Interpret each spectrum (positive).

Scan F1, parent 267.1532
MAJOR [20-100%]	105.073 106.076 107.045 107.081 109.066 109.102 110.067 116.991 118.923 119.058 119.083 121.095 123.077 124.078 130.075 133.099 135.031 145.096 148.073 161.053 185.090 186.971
Precursor loses C6H10O4 to 121.095. Small ions: 109.102 C8H13+, 107.081 C3H11N2O2+. RT 1776 s.

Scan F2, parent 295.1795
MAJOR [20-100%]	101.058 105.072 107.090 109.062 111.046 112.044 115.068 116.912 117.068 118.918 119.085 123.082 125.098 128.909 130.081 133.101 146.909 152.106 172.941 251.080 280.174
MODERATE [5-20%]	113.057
Small ions: 133.101 C10H13+, 119.085 C9H11+. RT 1789 s.

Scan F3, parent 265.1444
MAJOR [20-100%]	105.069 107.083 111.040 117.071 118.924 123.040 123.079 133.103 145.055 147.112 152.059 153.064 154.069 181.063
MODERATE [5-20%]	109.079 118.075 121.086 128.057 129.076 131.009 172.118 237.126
Precursor loses C5H8O4 to 133.103. Small ions: 121.086 C5H13O3+. RT 1791 s.

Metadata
Mass spectrometer: 6530 QTOF/MS
Run details: run type: blank
Project: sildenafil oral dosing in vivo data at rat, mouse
